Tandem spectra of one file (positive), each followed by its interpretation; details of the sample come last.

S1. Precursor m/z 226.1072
55.055 <1572> (C4H7+),
83.049 <466> (C5H7O+),
86.097 <492> (C5H12N+),
90.977 <440>,
101.060 <2240> (C5H9O2+),
126.055 <6616> (C6H8NO2+),
157.061 <3852>,
204.003 <406>,
226.107 <9999> (C11H16NO4+ precursor)
Interpretation: Best ion formula, uncertain: C11H16NO4+. (p = 0.63). Observed at 1.7 min.
Possible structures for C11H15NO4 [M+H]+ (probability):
- 5-(3-hydroxy-2-methyl-4-oxo-1-pyridinyl)pentanoic acid, Cc1c(O)c(=O)ccn1CCCCC(=O)O: 0.35
- something else: 0.65

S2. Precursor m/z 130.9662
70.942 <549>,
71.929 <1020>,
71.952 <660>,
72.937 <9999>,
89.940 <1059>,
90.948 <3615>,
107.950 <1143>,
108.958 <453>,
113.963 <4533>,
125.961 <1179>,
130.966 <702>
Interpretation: Reads as inorganic or metal-containing ion. (p = 0.80). Observed at 1.7 min.

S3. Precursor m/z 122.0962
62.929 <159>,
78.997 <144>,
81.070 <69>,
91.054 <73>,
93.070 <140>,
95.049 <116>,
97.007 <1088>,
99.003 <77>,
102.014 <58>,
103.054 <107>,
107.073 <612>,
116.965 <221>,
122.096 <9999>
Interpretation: Ion C8H12N+, likely [M+H]+ of C8H11N; structure open. Observed at 1.8 min.

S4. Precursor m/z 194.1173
58.065 <1947> (C3H8N+),
135.044 <6088> (C8H7O2+ (C3H9N lost)),
194.117 <9999> (C11H16NO2+ precursor)
Interpretation: Tentatively (4-carboxyphenyl)methyl-trimethylazanium, C[N+](C)(C)Cc1ccc(C(=O)O)cc1 (C11H16NO2, [M]+). (p = 0.58). Observed at 1.8 min.
Possible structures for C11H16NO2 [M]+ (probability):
- (4-carboxyphenyl)methyl-trimethylazanium, C[N+](C)(C)Cc1ccc(C(=O)O)cc1: 0.58
- (3-carboxyphenyl)methyl-trimethylazanium, C[N+](C)(C)Cc1cccc(C(=O)O)c1: 0.06
- something else: 0.36

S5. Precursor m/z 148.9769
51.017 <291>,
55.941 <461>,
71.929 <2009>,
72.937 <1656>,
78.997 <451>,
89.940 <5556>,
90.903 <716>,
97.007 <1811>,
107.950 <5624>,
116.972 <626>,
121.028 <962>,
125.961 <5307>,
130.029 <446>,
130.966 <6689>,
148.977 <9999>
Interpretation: Reads as inorganic or metal-containing ion. (p = 0.80). Observed at 1.9 min.

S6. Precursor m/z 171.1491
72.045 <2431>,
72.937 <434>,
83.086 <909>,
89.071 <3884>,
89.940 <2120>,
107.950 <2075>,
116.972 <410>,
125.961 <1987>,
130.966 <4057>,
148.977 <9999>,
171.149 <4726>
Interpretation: Best ion formula, uncertain: C9H19N2O+. Much of the strong signal is not assigned to this ion. Observed at 2.0 min.

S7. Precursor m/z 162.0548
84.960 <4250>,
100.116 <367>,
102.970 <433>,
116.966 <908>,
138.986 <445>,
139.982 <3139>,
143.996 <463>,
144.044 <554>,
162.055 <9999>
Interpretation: Reads as magnesium adduct ion (MgC3H12N3OS+). (p = 0.56). Observed at 2.0 min.

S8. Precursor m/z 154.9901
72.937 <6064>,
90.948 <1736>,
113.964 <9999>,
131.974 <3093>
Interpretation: Reads as inorganic or metal-containing ion. (p = 0.80). Observed at 2.0 min.

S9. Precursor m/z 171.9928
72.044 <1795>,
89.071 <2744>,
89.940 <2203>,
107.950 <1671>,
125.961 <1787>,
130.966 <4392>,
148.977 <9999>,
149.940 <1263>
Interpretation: Reads as inorganic or metal-containing ion. (p = 0.80). Observed at 2.0 min.

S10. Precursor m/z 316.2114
81.070 <585> (C6H9+),
102.091 <9999> (C5H12NO+),
123.117 <2510> (C9H15+),
279.009 <495>,
316.212 <5082> (C16H30NO5+ precursor)
Interpretation: Ion C16H30NO5+, likely [M+H]+ of C16H29NO5; structure open. Class: Fatty Acyls. (p = 0.90). Observed at 2.1 min.
Possible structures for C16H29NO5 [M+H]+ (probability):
- COC(=O)CCC(=O)OCCN1C(C)(C)CC(O)CC1(C)C: 0.11
- CC1(C)CC(OC(=O)CCCC(=O)O)CC(C)(C)N1CCO (in silico): 0.03
- COC(=O)CCC(=O)OC1CC(C)(C)N(CCO)C(C)(C)C1 (in silico): 0.03
- something else: 0.83

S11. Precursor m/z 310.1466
84.081 <872> (C5H10N+),
100.022 <1118> (C4H6NS+),
146.027 <8827> (C5H8NO2S+),
157.038 <560>,
310.146 <9999> (C16H24NO3S+ precursor)
Interpretation: Best ion formula, uncertain: C16H24NO3S+. A better scan would help confirm this. (p = 0.80). Observed at 2.1 min.
Possible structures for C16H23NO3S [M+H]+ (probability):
- CCC(C)(C)c1ccc(OCC2NC(C(=O)O)CS2)cc1: 0.24
- Cc1ccc(C(C)(C)C)c(OCC2NC(C(=O)O)CS2)c1: 0.07
- something else: 0.69

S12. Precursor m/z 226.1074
55.055 <1390> (C4H7+),
63.046 <531>,
101.060 <2822> (C5H9O2+),
110.963 <632>,
126.055 <6557> (C6H8NO2+),
147.873 <582>,
157.061 <2812>,
226.107 <9999> (C11H16NO4+ precursor)
Interpretation: Best ion formula, uncertain: C11H16NO4+. (p = 0.63). Observed at 2.2 min.
Possible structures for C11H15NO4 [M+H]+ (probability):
- 5-(3-hydroxy-2-methyl-4-oxo-1-pyridinyl)pentanoic acid, Cc1c(O)c(=O)ccn1CCCCC(=O)O: 0.35
- something else: 0.65

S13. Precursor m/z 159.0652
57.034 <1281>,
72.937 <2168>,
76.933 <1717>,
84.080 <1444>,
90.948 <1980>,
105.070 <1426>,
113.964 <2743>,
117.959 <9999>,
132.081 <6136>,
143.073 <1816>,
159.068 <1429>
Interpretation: Small ions: 105.070 C8H9+, 57.034 C3H5O+. Observed at 2.2 min.

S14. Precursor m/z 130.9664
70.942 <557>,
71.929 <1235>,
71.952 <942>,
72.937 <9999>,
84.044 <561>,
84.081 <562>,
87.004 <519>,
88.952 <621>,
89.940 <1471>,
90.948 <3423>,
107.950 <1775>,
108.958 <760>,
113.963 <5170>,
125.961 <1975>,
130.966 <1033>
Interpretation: Reads as inorganic or metal-containing ion. (p = 0.80). Observed at 2.3 min.

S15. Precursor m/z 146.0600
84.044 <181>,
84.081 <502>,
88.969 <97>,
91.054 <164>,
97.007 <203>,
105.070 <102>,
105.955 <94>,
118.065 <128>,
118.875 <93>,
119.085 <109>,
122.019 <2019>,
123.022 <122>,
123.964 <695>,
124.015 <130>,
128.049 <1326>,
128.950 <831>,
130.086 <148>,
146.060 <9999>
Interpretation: Composition C9H8NO+; not identified further. Observed at 2.3 min.

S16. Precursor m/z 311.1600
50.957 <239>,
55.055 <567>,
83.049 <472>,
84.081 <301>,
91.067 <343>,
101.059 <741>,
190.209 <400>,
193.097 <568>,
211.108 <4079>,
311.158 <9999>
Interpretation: Candidate ion formulas, none certain: C15H23N2O5+ (77% of fragment height). The first would be C15H22N2O5 as [M+H]+. Under C15H23N2O5+: assigned ions: 211.108 C10H15N2O3+, 193.097 C10H13N2O2+, 101.059 C5H9O2+, 84.081 C5H10N+, 83.049 C5H7O+, 55.055 C4H7+. Observed at 2.3 min.

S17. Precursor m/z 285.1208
61.889 <559>,
77.961 <569>,
101.060 <824> (C5H9O2+),
103.984 <627>,
168.101 <878> (C9H14NO2+),
186.091 <3175> (C12H12NO+ (C2H6NNaO2 lost)),
255.109 <2612> (C13H16N2NaO2+ (CH2O lost)),
285.122 <9999> (C14H18N2NaO3+ precursor)
Interpretation: Ion C14H18N2NaO3+, likely [M+Na]+ of C14H18N2O3; structure open. A better scan would help confirm this. (p = 0.78). Observed at 2.3 min.

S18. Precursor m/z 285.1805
101.059 <1715> (C5H9O2+),
168.101 <657> (C9H14NO2+),
285.180 <9999> (C14H25N2O4+ precursor)
Interpretation: Best ion formula, uncertain: C14H25N2O4+. A better scan would help confirm this. (p = 0.69). Observed at 2.3 min.

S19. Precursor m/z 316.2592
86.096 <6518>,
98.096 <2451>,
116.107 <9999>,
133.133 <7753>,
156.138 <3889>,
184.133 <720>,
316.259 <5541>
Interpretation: Candidate ion formulas, none certain: C16H34N3O3+ (87% of fragment height). The first would be C16H33N3O3 as [M+H]+. Under C16H34N3O3+: peaks explained: 184.133 C10H18NO2+, 156.138 C9H18NO+, 133.133 C6H17N2O+, 116.107 C6H14NO+, 98.096 C6H12N+, 86.096 C5H12N+. Observed at 2.3 min.

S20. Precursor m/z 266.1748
84.081 <239> (C5H10N+),
177.922 <222>,
177.998 <219>,
204.139 <1371> (C13H18NO+ (C2H6O2 lost)),
222.149 <422> (C13H20NO2+ (C2H4O lost)),
254.952 <250>,
266.174 <9999> (C15H24NO3+ precursor)
Interpretation: Best ion formula, uncertain: C15H24NO3+. (p = 0.66). Observed at 2.3 min.

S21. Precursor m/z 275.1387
55.055 <889> (C4H7+),
60.049 <442>,
63.968 <530>,
70.065 <9999> (C4H8N+),
101.060 <1053> (C5H9O2+),
176.070 <3452> (C10H10NO2+ (C5H9NO lost)),
226.238 <588>,
255.196 <548>,
275.140 <1326> (C15H19N2O3+ precursor)
Interpretation: Ion C15H19N2O3+, likely [M+H]+ of C15H18N2O3; structure open. (p = 0.87). Observed at 2.3 min.
Possible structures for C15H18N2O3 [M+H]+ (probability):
- O=C(O)C1Cc2ccccc2CN1C(=O)C1CCCN1: 0.18
- O=C(O)C1Cc2ccccc2C(C(=O)C2CCCN2)N1 (in silico): 0.07
- something else: 0.75

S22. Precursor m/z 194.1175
58.066 <2214> (C3H8N+),
71.952 <601>,
111.968 <267>,
135.044 <6118> (C8H7O2+ (C3H9N lost)),
194.117 <9999> (C11H16NO2+ precursor)
Interpretation: Tentatively (4-carboxyphenyl)methyl-trimethylazanium, C[N+](C)(C)Cc1ccc(C(=O)O)cc1 or a related isomer (C11H16NO2, [M]+). (p = 0.52). Observed at 2.3 min.
Possible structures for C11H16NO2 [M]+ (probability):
- (4-carboxyphenyl)methyl-trimethylazanium, C[N+](C)(C)Cc1ccc(C(=O)O)cc1: 0.35
- (3-carboxyphenyl)methyl-trimethylazanium, C[N+](C)(C)Cc1cccc(C(=O)O)c1: 0.06
- something else: 0.59

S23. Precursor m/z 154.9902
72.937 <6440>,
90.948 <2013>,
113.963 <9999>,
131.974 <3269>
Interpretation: Reads as inorganic or metal-containing ion. (p = 0.80). Observed at 2.4 min.

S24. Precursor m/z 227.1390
50.034 <465>,
73.091 <533>,
86.096 <9999> (C5H12N+),
114.055 <834> (C5H8NO2+),
126.055 <2641> (C6H8NO2+),
157.060 <4951> (C6H9N2O3+ from *C1(CC)C(=O)NC(=O)NC1=O),
227.139 <2790> (C11H19N2O3+ precursor)
Interpretation: Likely pentobarbital, CCCC(C)C1(CC)C(=O)NC(=O)NC1=O (C11H18N2O3, [M+H]+). (p = 0.71). Observed at 2.4 min.
Possible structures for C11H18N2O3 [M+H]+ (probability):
- pentobarbital, CCCC(C)C1(CC)C(=O)NC(=O)NC1=O: 0.71
- 5-ethyl-5-pentan-3-yl-1,3-diazinane-2,4,6-trione, CCC(CC)C1(CC)C(=O)NC(=O)NC1=O: 0.05
- something else: 0.24

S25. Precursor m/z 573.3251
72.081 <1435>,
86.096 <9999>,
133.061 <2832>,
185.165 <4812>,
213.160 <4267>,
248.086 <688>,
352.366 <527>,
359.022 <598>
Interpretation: Small ions: 86.096 C5H12N+, 72.081 C4H10N+. Often a marker: 86.096 (leucine or isoleucine immonium); isomers are possible. Observed at 2.4 min.

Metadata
Organism: Rattus
Instrument: Q Exactive
Study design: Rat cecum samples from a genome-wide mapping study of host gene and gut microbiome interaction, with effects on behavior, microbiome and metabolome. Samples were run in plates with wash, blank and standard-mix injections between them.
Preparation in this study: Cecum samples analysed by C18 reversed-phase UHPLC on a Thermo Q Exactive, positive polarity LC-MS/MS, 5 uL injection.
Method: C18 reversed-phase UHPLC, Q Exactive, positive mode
Material: cecum
Title: SEED - Rat Cecum
